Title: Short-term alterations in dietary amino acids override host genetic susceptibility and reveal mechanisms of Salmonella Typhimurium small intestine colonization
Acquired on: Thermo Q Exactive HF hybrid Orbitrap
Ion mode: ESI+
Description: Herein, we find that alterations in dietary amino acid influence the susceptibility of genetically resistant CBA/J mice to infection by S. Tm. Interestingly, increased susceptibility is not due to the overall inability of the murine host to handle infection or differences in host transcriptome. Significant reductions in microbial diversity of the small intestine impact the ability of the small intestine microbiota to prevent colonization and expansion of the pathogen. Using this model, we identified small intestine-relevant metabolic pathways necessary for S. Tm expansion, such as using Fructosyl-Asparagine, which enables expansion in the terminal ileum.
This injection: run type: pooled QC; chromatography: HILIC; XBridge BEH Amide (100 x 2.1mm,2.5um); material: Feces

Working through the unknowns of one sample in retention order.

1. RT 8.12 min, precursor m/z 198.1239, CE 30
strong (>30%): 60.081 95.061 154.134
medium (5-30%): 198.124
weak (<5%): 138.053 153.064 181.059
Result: Losses from the precursor: CO2 to 154.134. Likely Hercynine, C[N+](C)(C)C(Cc1cnc[nH]1)C(=O)[O-] (C9H15N3O2, [M+H]+). Class: Carboxylic acids and derivatives. (p = 0.71).
Possible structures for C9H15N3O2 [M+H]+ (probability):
Hercynine, C[N+](C)(C)C(Cc1cnc[nH]1)C(=O)[O-], p=71%
not listed, p=29%

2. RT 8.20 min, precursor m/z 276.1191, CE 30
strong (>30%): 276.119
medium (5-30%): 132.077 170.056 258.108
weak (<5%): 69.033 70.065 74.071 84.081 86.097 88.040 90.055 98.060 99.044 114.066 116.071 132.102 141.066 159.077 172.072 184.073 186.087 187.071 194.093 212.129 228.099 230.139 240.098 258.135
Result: Losses from the precursor: H2O to 258.108, 2 H2O to 240.098, C6H10O5 to 114.066. Peaks explained: 258.108 C10H16N3O5+, 170.056 C6H8N3O3+. Best ion formula, uncertain: C10H18N3O6+. (p = 0.80)

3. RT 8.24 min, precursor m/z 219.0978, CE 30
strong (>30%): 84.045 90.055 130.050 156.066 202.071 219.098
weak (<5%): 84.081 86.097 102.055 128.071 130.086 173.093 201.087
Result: Losses from the precursor: NH3 to 202.071, C5H7NO3 to 90.055. Likely gamma-glutamyl-beta-alanine, NC(CCC(=O)NCCC(=O)O)C(=O)O (C8H14N2O5, [M+H]+). Class: Carboxylic acids and derivatives. (p = 0.77).
Possible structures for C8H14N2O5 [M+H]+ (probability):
gamma-glutamyl-beta-alanine, NC(CCC(=O)NCCC(=O)O)C(=O)O, p=77%
CC(NC(=O)CCC(N)C(=O)O)C(=O)O, p=4%
not listed, p=19%

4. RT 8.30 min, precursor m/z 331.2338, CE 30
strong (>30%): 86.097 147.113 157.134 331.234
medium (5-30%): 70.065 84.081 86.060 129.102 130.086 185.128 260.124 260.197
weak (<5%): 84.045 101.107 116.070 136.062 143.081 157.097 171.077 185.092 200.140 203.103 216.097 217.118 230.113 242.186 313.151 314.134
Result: [M+H]+ of C15H30N4O4; a weak lead is alanylisoleucyllysine, CCC(C)C(NC(=O)C(C)N)C(=O)NC(CCCCN)C(=O)O or something close to it. Class: Polypeptides. (p = 0.51).
Possible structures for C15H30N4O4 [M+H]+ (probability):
alanylisoleucyllysine, CCC(C)C(NC(=O)C(C)N)C(=O)NC(CCCCN)C(=O)O, p=8%
alanylleucyllysine, CC(C)CC(NC(=O)C(C)N)C(=O)NC(CCCCN)C(=O)O, p=6%
not listed, p=86%

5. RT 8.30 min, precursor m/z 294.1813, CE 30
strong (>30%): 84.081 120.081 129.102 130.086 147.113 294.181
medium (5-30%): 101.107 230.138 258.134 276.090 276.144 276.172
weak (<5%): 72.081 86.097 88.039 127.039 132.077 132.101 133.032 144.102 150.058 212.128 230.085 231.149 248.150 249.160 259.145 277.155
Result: Losses from the precursor: H2O to 276.172. Peaks explained: 129.102 C6H13N2O+, 120.081 C8H10N+. Likely phenylalanyllysine, NCCCCC(NC(=O)C(N)Cc1ccccc1)C(=O)O or a close isomer (C15H23N3O3, [M+H]+). Class: Carboxylic acids and derivatives. (p = 0.72).
Possible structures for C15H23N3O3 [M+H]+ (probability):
phenylalanyllysine, NCCCCC(NC(=O)C(N)Cc1ccccc1)C(=O)O, p=72%
not listed, p=28%

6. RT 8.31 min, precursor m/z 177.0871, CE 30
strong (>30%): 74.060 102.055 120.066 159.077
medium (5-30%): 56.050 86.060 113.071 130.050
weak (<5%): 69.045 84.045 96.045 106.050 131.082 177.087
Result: Losses from the precursor: H2O to 159.077, C2H5NO2 to 102.055. Likely Glycyl-dl-threonine, CC(O)C(NC(=O)CN)C(=O)O or a close isomer (C6H12N2O4, [M+H]+). Class: Carboxylic acids and derivatives. (p = 0.75).
Possible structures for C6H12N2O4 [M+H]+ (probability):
Glycyl-dl-threonine, CC(O)C(NC(=O)CN)C(=O)O, p=75%
not listed, p=25%

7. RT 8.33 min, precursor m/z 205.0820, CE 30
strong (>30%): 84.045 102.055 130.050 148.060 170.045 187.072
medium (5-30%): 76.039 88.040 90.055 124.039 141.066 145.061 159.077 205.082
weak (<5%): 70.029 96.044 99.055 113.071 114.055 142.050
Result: Losses from the precursor: H2O to 187.072, H2O + NH3 to 170.045, CH2O2 to 159.077, C2H5NO2 to 130.050. Likely glycyl-glutamate, NCC(=O)NC(CCC(=O)O)C(=O)O or a close isomer (C7H12N2O5, [M+H]+). Class: Carboxylic acids and derivatives. (p = 0.75).
Possible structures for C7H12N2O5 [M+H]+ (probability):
glycyl-glutamate, NCC(=O)NC(CCC(=O)O)C(=O)O, p=75%
not listed, p=25%

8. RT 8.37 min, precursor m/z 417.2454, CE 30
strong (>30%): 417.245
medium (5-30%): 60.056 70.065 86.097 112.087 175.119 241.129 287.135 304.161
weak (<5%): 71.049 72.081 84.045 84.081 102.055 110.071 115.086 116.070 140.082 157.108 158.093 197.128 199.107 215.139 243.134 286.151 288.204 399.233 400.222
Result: Losses from the precursor: C5H7NO3 to 288.204. Main product ions: 304.161 C11H22N5O5+, 241.129 C10H17N4O3+, 70.065 C4H8N+. [M+H]+ of C17H32N6O6; a weak lead is Arg-Glu-Ile, CCC(C)C(NC(=O)C(CCC(=O)O)NC(=O)C(N)CCCN=C(N)N)C(=O)O or something close to it. Class: Polypeptides. (p = 0.52).
Possible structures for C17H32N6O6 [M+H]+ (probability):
Arg-Glu-Ile, CCC(C)C(NC(=O)C(CCC(=O)O)NC(=O)C(N)CCCN=C(N)N)C(=O)O, p=17%
Arg-Glu-Leu, CC(C)CC(NC(=O)C(CCC(=O)O)NC(=O)C(N)CCCN=C(N)N)C(=O)O, p=11%
not listed, p=72%

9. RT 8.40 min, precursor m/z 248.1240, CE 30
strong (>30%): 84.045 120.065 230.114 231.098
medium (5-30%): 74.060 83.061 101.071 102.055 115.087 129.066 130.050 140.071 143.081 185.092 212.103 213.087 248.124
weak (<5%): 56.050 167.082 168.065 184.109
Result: Losses from the precursor: NH3 to 231.098, H2O to 230.114, H2O + NH3 to 213.087, 2 H2O to 212.103. Assigned ions: 231.098 C9H15N2O5+, 230.114 C9H16N3O4+, 213.087 C9H13N2O4+, 120.065 C4H10NO3+, 84.045 C4H6NO+, 83.061 C4H7N2+. [M+H]+ of C9H17N3O5; a weak lead is Glutaminyl-threonine, CC(O)C(NC(=O)C(N)CCC(N)=O)C(=O)O or something close to it. Class: Carboxylic acids and derivatives. (p = 0.59).
Possible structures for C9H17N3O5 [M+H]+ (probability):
Glutaminyl-threonine, CC(O)C(NC(=O)C(N)CCC(N)=O)C(=O)O, p=59%
not listed, p=41%

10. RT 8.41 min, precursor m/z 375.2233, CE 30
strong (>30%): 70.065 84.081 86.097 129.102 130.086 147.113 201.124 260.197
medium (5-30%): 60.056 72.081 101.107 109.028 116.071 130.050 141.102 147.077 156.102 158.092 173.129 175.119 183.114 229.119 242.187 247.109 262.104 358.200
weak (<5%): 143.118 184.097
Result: Low-mass fragments fit 147.113 C6H15N2O2+, 130.086 C6H12NO2+, 129.102 C6H13N2O+, 86.097 C5H12N+, 84.081 C5H10N+. Formula candidates: C16H31N4O6+ 0.66. The first would be C16H30N4O6 as [M+H]+. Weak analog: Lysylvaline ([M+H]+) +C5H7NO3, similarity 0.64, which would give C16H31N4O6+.

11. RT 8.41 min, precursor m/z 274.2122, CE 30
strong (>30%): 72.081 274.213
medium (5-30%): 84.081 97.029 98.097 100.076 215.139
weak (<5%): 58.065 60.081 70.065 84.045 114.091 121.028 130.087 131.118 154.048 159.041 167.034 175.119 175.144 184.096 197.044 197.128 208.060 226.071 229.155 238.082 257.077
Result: Losses from the precursor: C3H9N to 215.139. Peaks explained: 215.139 C10H19N2O3+, 100.076 C5H10NO+, 84.081 C5H10N+, 72.081 C4H10N+. Best ion formula, uncertain: C13H28N3O3+. (p = 0.70)

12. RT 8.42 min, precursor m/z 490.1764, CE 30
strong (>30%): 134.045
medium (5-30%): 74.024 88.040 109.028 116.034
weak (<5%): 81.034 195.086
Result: Low-mass fragments fit 116.034 C4H6NO3+, 109.028 C6H5O2+, 88.040 C3H6NO2+, 74.024 C2H4NO2+. Formula candidates: C21H34NO8P2+ 0.14.

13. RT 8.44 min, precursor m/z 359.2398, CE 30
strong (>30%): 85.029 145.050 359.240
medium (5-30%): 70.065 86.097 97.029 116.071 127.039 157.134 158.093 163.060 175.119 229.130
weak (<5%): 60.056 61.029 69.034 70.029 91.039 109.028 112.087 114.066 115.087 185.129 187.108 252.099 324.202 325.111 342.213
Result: Low-mass fragments fit 145.050 C6H9O4+, 127.039 C6H7O3+, 86.097 C5H12N+, 85.029 C4H5O2+, 70.065 C4H8N+.

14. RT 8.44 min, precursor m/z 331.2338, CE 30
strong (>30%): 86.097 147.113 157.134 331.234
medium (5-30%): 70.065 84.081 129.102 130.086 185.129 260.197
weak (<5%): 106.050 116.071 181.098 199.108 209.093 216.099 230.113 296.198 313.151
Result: [M+H]+ of C15H30N4O4; a weak lead is alanylisoleucyllysine, CCC(C)C(NC(=O)C(C)N)C(=O)NC(CCCCN)C(=O)O or something close to it. Class: Polypeptides. (p = 0.51).
Possible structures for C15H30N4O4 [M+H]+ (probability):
alanylisoleucyllysine, CCC(C)C(NC(=O)C(C)N)C(=O)NC(CCCCN)C(=O)O, p=8%
alanylleucyllysine, CC(C)CC(NC(=O)C(C)N)C(=O)NC(CCCCN)C(=O)O, p=6%
not listed, p=86%

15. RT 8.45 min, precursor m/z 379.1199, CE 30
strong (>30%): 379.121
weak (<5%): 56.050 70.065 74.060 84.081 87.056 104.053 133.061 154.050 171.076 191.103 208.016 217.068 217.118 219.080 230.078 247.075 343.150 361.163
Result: Losses from the precursor: C6H10O5 to 217.068. Low-mass fragments fit 171.076 C7H11N2O3+, 154.050 C7H8NO3+, 87.056 C3H7N2O+, 70.065 C4H8N+, 56.050 C3H6N+.
